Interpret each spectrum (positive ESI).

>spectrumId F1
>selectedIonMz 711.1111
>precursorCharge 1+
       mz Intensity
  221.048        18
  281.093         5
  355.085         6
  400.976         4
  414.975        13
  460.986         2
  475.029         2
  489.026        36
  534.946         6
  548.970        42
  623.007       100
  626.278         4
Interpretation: Reads as siloxane background ion. This scan alone may not settle the call. Eluted at 814 s.

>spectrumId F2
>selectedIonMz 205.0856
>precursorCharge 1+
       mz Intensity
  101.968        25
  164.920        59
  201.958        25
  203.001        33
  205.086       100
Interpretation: Ion formula probably C12H13O3+. Eluted at 823 s.

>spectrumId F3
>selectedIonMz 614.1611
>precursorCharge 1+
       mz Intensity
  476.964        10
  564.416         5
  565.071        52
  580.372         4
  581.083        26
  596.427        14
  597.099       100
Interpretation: Reads as siloxane background ion. This scan alone may not settle the call. Eluted at 839 s.

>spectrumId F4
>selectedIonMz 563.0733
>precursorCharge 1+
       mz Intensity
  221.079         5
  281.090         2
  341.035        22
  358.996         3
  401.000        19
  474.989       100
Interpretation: Reads as inorganic or metal-containing ion. This scan alone may not settle the call. Eluted at 839 s.

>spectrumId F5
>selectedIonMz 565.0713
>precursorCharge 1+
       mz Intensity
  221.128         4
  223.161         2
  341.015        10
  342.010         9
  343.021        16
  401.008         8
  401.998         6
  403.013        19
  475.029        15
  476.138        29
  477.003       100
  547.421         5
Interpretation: Reads as siloxane background ion. This scan alone may not settle the call. Eluted at 841 s.

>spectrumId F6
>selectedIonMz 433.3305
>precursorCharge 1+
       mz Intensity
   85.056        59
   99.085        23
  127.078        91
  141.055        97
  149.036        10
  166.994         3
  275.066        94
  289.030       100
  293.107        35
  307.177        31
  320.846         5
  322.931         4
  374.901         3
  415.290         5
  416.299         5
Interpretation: Ion formula probably C27H45O4+. This scan alone may not settle the call. Some main peaks are unassigned, so the spectrum may be mixed. Eluted at 847 s.

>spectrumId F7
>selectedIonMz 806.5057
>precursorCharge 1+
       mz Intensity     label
  241.250         9
  370.221        52
  588.390       100 C38H51N3NaO+
  589.211         6
Interpretation: Ion C48H69N3NaO6+, likely [M+Na]+ of C48H69N3O6; structure open. Likely class: Benzene and substituted derivatives. This scan alone may not settle the call. Eluted at 850 s.
Ranked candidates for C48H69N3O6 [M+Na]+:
- Irganox 3114, CC(C)(C)c1cc(Cn2c(=O)n(Cc3cc(C(C)(C)C)c(O)c(C(C)(C)C)c3)c(=O)n(Cc3cc(C(C)(C)C)c(O)c(C(C)(C)C)c3)c2=O)cc(C(C)(C)C)c1O: 0.30
- none of these: 0.70

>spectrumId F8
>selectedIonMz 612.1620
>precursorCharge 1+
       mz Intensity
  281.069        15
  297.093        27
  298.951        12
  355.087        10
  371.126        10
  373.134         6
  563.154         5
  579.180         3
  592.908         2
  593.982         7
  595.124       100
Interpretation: Reads as siloxane background ion. This scan alone may not settle the call. Eluted at 855 s.

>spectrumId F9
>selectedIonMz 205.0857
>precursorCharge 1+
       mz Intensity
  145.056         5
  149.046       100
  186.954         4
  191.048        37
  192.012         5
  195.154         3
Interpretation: Ion formula probably C12H13O3+. This scan alone may not settle the call. Some main peaks are unassigned, so the spectrum may be mixed. Eluted at 857 s.

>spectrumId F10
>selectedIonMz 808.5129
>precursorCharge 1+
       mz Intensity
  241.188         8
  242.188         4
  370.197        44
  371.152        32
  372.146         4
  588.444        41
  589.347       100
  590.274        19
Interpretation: Ion formula probably C48H69N3NaO6+. The selected precursor is its M+2 isotope peak. Eluted at 858 s.

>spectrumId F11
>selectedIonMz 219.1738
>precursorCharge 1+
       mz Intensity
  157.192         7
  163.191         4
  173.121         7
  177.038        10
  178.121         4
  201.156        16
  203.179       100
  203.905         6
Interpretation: Ion formula probably C15H23O+. Eluted at 862 s.

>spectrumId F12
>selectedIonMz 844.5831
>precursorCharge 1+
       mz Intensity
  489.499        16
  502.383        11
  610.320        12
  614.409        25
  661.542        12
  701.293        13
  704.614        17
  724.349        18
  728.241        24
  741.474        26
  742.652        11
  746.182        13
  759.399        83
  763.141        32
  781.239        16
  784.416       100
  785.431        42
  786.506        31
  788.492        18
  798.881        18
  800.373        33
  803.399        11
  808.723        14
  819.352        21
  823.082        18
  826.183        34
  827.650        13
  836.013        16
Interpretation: Ion formula probably C49H83NO8P+. This scan alone may not settle the call. Some main peaks are unassigned, so the spectrum may be mixed. Eluted at 868 s.

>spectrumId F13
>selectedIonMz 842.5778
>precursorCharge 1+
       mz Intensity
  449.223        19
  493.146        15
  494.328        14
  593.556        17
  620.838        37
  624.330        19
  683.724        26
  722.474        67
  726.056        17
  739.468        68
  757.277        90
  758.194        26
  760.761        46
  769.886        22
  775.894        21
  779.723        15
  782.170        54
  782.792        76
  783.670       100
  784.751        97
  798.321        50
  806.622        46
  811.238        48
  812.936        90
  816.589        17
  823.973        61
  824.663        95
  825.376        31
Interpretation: Ion formula probably C50H76N5O6+. Another ion of the same compound would help confirm this. Some main peaks are unassigned, so the spectrum may be mixed. Eluted at 870 s.

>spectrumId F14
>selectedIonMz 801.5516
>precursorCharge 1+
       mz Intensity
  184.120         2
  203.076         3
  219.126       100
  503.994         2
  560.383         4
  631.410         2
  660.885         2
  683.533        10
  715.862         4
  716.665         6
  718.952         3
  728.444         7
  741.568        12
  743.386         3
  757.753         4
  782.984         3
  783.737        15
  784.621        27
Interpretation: Ion formula probably C48H73N4O6+. This scan alone may not settle the call. Eluted at 873 s.

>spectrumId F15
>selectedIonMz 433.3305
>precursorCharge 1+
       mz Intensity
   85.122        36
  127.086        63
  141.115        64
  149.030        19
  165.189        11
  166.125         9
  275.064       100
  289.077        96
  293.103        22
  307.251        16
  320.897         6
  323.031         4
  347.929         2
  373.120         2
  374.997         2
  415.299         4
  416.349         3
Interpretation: Ion formula probably C27H45O4+. This scan alone may not settle the call. Some main peaks are unassigned, so the spectrum may be mixed. Eluted at 881 s.

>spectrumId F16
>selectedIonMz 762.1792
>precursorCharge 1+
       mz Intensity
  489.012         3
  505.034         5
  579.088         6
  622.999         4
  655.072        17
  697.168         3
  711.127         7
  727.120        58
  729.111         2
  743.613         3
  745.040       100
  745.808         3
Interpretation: Reads as siloxane background ion. This scan alone may not settle the call. Eluted at 885 s.

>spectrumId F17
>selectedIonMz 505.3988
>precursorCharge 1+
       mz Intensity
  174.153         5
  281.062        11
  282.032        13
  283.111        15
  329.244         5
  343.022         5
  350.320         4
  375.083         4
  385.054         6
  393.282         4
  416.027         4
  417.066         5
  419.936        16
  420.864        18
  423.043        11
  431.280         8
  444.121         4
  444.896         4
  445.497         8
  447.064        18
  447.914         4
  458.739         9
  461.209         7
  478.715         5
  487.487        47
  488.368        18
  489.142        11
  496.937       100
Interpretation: Ion formula probably C30H53N2O4+. This scan alone may not settle the call. Eluted at 888 s.

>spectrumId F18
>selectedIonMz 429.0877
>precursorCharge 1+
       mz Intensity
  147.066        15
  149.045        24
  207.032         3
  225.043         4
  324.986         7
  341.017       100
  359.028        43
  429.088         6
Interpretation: Reads as siloxane background ion. Eluted at 900 s.

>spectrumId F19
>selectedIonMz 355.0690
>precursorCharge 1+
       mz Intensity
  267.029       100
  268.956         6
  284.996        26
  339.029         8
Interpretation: Reads as siloxane background ion. This scan alone may not settle the call. Eluted at 901 s.

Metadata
Organism or sample type: Homo sapiens
Sample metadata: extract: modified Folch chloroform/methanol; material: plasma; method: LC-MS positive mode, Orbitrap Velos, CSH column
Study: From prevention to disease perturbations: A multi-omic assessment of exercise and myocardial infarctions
